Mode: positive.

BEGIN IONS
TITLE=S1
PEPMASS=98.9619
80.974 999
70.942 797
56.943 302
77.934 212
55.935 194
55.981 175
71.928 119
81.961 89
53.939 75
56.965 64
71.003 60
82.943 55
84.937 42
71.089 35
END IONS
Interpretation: Likely inorganic or metal-containing ion.

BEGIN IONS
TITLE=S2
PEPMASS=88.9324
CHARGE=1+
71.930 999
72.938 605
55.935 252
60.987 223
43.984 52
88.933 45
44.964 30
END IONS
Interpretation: Likely inorganic or metal-containing ion.

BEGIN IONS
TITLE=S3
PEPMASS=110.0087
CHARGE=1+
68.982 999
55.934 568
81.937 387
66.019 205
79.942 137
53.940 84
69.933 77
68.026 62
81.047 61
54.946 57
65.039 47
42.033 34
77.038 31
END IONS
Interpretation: Likely inorganic or metal-containing ion.

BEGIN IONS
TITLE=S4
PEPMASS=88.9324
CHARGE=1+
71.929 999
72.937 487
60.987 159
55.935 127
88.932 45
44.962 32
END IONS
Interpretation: Likely inorganic or metal-containing ion.

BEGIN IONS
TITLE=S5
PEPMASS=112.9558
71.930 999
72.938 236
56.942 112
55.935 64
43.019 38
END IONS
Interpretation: Likely inorganic or metal-containing ion.

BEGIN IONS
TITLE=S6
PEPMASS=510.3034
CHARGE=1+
510.303 999 precursor
251.150 860 C12H19N4O2+
223.155 406 C11H19N4O+
110.071 306 C5H8N3+
421.254 176 C20H33N6O4+
308.172 135 C14H22N5O3+
86.097 92 C5H12N+
492.293 80 C23H38N7O5+
393.263 73
252.151 56
171.112 37 C8H15N2O2+
290.160 33
284.194 33
373.245 31
178.134 31
422.256 28
END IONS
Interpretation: Tentatively CC(C)CC(NC(=O)CNC(=O)C(CC(C)C)NC(=O)C(N)Cc1cnc[nH]1)C(=O)NC(C)C(=O)O or a related isomer (C23H39N7O6, [M+H]+). Class: Polypeptides.
Candidates for C23H39N7O6 [M+H]+, with the chance of each: CC(C)CC(NC(=O)CNC(=O)C(CC(C)C)NC(=O)C(N)Cc1cnc[nH]1)C(=O)NC(C)C(=O)O: 0.32; CCC(C)C(NC(=O)C(N)Cc1cnc[nH]1)C(=O)NCC(=O)NC(CC(C)C)C(=O)NC(C)C(=O)O (in silico): 0.03; none of these: 0.65

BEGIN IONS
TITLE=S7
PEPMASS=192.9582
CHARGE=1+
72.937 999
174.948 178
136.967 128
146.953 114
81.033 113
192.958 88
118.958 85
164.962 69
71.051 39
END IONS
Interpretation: Likely inorganic or metal-containing ion.

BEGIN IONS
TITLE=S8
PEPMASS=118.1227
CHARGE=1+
58.066 999 C3H8N+
59.073 984
44.050 533 C2H6N+
72.081 237 C4H10N+
45.034 182 C2H5O+
100.112 171 C6H14N+
118.122 157 precursor
74.097 136 C4H12N+
72.936 98
46.066 76 C2H8N+
73.937 53
55.934 40
END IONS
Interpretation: Likely N,N-Diethylethanolamine, CCN(CC)CCO (C6H15NO, [M+H]+).
Candidates for C6H15NO [M+H]+, with the chance of each: N,N-Diethylethanolamine, CCN(CC)CCO: 0.80; none of these: 0.20

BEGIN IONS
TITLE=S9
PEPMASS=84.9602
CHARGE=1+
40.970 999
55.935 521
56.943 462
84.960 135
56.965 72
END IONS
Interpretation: Likely inorganic or metal-containing ion.

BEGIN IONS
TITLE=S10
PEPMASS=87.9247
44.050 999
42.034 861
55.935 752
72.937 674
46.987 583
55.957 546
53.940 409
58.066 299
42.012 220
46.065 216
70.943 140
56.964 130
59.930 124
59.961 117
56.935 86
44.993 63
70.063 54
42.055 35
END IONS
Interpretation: Likely inorganic or metal-containing ion.

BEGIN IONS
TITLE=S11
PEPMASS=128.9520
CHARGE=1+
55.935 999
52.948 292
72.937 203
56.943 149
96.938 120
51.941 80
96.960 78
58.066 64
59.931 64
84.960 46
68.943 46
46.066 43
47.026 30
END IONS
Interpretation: Likely inorganic or metal-containing ion.

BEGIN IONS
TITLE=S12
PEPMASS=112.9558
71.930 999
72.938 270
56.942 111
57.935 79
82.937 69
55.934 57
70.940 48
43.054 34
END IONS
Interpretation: Likely inorganic or metal-containing ion.

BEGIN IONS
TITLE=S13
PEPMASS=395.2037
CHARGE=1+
225.098 999 C9H13N4O3+
336.166 353 C15H22N5O4+
110.071 292 C5H8N3+
338.181 191 C15H24N5O4+
197.104 178 C8H13N4O2+
208.071 171 C9H10N3O3+
166.061 158 C7H8N3O2+
138.067 76 C6H8N3O+
167.092 74
251.150 69 C12H19N4O2+
226.097 69
195.088 56 C8H11N4O2+
395.207 51 precursor
290.159 47
86.097 42 C5H12N+
152.081 41
233.137 35
308.176 33
207.086 33
279.146 32
END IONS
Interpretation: Ion C17H27N6O5+, likely [M+H]+ of C17H26N6O5; structure open.

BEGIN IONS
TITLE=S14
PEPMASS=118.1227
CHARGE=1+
59.073 999
58.066 934 C3H8N+
44.050 438 C2H6N+
72.081 289 C4H10N+
45.034 270
100.112 187 C6H14N+
74.097 135 C4H12N+
118.122 124 precursor
91.054 98
72.937 89
46.066 58 C2H8N+
71.930 56
73.938 44
END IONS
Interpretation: Likely N,N-Diethylethanolamine, CCN(CC)CCO (C6H15NO, [M+H]+).
Candidates for C6H15NO [M+H]+, with the chance of each: N,N-Diethylethanolamine, CCN(CC)CCO: 0.80; none of these: 0.20

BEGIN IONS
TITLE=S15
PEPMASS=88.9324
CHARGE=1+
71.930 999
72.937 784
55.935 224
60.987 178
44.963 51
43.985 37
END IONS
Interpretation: Likely inorganic or metal-containing ion.

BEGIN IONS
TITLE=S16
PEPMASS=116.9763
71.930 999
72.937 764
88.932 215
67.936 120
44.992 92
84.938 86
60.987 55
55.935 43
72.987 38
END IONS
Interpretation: Likely inorganic or metal-containing ion.

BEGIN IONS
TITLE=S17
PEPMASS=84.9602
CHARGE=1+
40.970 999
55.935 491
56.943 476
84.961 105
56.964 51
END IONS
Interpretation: Likely inorganic or metal-containing ion.

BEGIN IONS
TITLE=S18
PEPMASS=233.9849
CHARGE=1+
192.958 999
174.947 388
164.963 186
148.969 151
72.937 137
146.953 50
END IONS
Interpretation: Likely inorganic or metal-containing ion.

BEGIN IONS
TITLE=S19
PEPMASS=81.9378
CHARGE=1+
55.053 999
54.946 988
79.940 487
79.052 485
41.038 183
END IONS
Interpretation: Likely inorganic or metal-containing ion. This scan alone may not settle the call.

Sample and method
Source: Homo sapiens
Acquired on: 6545 Q-TOF LC/MS
Sample: dose: 10 uL injection
Study: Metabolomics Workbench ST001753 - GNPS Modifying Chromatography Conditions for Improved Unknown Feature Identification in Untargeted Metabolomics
